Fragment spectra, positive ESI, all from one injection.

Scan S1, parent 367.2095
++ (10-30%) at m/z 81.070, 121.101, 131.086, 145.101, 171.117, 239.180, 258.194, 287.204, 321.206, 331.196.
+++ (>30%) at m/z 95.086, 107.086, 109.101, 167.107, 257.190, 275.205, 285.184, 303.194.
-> Ion C20H31O6+, likely [M+H]+ of C20H30O6; structure open. Eluted at 3.8 min.
Peak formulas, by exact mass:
- 321.206 C19H29O4+ (CH2O2 lost)
- 303.194 C19H27O3+ (CH2O2 + H2O lost)
- 285.184 C19H25O2+ (CH6O4 lost)
- 257.190 C18H25O+
- 239.180 C18H23+
- 171.117 C13H15+
- 167.107 C10H15O2+
- 145.101 C11H13+
- 131.086 C10H11+
- 121.101 C9H13+
- 109.101 C8H13+
- 107.086 C8H11+
- 95.086 C7H11+
- 81.070 C6H9+

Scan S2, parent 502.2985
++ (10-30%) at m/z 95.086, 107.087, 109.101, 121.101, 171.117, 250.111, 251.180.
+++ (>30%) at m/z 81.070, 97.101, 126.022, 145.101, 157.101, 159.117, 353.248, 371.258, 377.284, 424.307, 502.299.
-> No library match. Formula candidates: C29H44NO4S+ (96% of fragment height). Small ions: 171.117 C13H15+, 159.117 C12H15+, 157.101 C12H13+, 145.101 C11H13+, 121.101 C9H13+, 109.101 C8H13+, 97.101 C7H13+, 95.086 C7H11+, 81.070 C6H9+. Eluted at 3.8 min.

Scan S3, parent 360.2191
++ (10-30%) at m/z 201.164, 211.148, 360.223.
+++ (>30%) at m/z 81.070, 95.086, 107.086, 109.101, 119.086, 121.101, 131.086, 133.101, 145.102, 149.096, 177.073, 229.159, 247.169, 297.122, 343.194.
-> Best ion formula, uncertain: C18H34NO4S+. Eluted at 3.8 min.
Peak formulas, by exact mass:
- 360.223 C18H34NO4S+ precursor
- 343.194 C18H31O4S+ (NH3 lost)
- 247.169 C16H23O2+
- 229.159 C16H21O+
- 211.148 C16H19+
- 201.164 C15H21+
- 177.073 C11H13S+
- 149.096 C10H13O+
- 145.102 C11H13+
- 133.101 C10H13+
- 131.086 C10H11+
- 121.101 C9H13+
- 119.086 C9H11+
- 109.101 C8H13+
- 107.086 C8H11+
- 95.086 C7H11+
- 81.070 C6H9+

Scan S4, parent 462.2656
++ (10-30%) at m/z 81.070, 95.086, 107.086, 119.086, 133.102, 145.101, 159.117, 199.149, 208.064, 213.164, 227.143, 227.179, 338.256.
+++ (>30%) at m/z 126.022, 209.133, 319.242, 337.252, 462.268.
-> Best ion formula, uncertain: C26H40NO4S+. Eluted at 3.8 min.
Peak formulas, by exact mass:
- 462.268 C26H40NO4S+ precursor
- 337.252 C24H33O+
- 319.242 C24H31+
- 227.179 C17H23+
- 227.143 C16H19O+
- 213.164 C16H21+
- 209.133 C16H17+
- 208.064 C7H14NO4S+
- 199.149 C15H19+
- 159.117 C12H15+
- 145.101 C11H13+
- 133.102 C10H13+
- 126.022 C2H8NO3S+
- 119.086 C9H11+
- 107.086 C8H11+
- 95.086 C7H11+
- 81.070 C6H9+

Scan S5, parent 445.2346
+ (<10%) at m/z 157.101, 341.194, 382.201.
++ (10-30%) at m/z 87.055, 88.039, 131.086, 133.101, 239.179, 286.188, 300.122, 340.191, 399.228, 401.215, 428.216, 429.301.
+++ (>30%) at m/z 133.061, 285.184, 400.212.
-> Ion C24H33N2O6+, likely [M+H]+ of C24H32N2O6; structure open. Eluted at 3.8 min.
Peak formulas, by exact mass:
- 400.212 C23H30NO5+ (CH3NO lost)
- 399.228 C23H31N2O4+ (CH2O2 lost)
- 382.201 C23H28NO4+ (CH5NO2 lost)
- 340.191 C21H26NO3+
- 300.122 C17H18NO4+
- 285.184 C19H25O2+
- 239.179 C18H23+
- 157.101 C12H13+
- 133.101 C10H13+
- 133.061 C4H9N2O3+
- 131.086 C10H11+
- 88.039 C3H6NO2+
- 87.055 C3H7N2O+

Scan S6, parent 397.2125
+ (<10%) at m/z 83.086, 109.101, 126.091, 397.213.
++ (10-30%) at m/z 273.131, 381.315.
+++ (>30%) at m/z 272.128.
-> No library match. Formula candidates: C23H29N2O4+ (83% of fragment height). Small ions: 83.086 C6H11+. Eluted at 3.9 min.

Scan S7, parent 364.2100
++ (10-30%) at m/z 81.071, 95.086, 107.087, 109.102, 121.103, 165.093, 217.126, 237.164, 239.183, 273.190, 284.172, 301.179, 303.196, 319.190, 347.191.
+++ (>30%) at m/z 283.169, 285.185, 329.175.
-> Ion C20H30NO5+, likely [M+NH4]+ of C20H26O5; structure open. This scan alone may not settle the call. Eluted at 4.1 min.
Peak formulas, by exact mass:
- 329.175 C20H25O4+ (H2O + NH3 lost)
- 319.190 C19H27O4+ (CH3NO lost)
- 303.196 C19H27O3+ (CH3NO2 lost)
- 301.179 C19H25O3+ (CH5NO2 lost)
- 285.185 C19H25O2+ (CH5NO3 lost)
- 283.169 C19H23O2+ (CH7NO3 lost)
- 237.164 C18H21+
- 95.086 C7H11+
- 81.071 C6H9+
Chance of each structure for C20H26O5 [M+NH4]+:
- CC(C(=O)O)c1ccc2c(c1)C(O)CC1C(C)(C(=O)O)CCCC21C (in silico) 0.07
- CC(CO)c1ccc2c(c1)C(=O)CC1C(C)(C(=O)O)CCC(O)C21C 0.04
- something else 0.89

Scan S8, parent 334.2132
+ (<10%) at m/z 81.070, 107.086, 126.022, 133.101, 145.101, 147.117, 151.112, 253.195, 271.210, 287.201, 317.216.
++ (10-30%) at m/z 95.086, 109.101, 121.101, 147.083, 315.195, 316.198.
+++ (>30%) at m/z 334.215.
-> Best ion formula, uncertain: C18H28N3O3+. The call may need more than this one scan. Eluted at 4.2 min.
Peak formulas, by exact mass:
- 334.215 C18H28N3O3+ precursor
- 315.195 C18H25N3O2+•
- 287.201 C17H25N3O+•
- 151.112 C10H15O+
- 147.117 C11H15+
- 145.101 C11H13+
- 133.101 C10H13+
- 121.101 C9H13+
- 109.101 C8H13+
- 107.086 C8H11+
- 95.086 C7H11+
- 81.070 C6H9+

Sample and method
Species: Mus musculus
Mass spectrometer: Q Exactive
Preparation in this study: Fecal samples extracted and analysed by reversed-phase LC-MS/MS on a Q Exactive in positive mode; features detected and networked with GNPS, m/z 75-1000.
Sample metadata: treatment: air (control); health: healthy; method: RPLC positive mode Q Exactive; genotype: Ldlr knockout; time: age 10.5 weeks; material: feces; medium: high-fat diet
Title: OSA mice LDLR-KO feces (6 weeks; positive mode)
